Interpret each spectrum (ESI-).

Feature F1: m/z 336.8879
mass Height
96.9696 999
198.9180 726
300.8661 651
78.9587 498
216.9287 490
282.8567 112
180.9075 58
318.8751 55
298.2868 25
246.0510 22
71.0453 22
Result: Likely inorganic or metal-containing ion. (p = 0.80).

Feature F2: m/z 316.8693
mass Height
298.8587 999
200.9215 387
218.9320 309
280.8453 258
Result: Likely inorganic or metal-containing ion. (p = 0.80).

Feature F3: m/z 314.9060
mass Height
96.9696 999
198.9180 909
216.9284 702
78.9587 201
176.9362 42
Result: Likely inorganic or metal-containing ion. (p = 0.80).

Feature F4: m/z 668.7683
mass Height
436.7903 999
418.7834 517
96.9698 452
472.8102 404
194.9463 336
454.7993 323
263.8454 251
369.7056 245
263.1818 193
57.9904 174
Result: Likely inorganic or metal-containing ion. (p = 0.80).

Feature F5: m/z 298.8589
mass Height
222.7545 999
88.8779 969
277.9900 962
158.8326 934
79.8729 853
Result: Likely inorganic or metal-containing ion. (p = 0.65).

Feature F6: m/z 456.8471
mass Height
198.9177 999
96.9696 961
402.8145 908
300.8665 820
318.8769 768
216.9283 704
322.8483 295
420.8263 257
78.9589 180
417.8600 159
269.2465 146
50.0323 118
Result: Likely inorganic or metal-containing ion. (p = 0.80).

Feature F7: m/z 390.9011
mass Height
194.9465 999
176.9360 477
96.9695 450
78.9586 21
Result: Likely inorganic or metal-containing ion. (p = 0.80).

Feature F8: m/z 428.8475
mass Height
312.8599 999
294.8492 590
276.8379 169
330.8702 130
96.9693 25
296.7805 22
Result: Likely inorganic or metal-containing ion. (p = 0.80).

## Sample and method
Organism: Homo sapiens
MS platform: Thermo Q Exactive Orbitrap
Preparation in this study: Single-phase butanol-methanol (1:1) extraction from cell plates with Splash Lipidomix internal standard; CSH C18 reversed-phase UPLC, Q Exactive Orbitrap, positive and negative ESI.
Strain: LNCaP AI
Extract: butanol-methanol (1:1)
Material: LNCaP AI cells
Method: negative polarity, reversed-phase C18
Run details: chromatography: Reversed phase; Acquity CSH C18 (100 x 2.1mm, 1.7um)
Project: THEM6-mediated lipid remodelling sustains stress resistance in cancer
Accession: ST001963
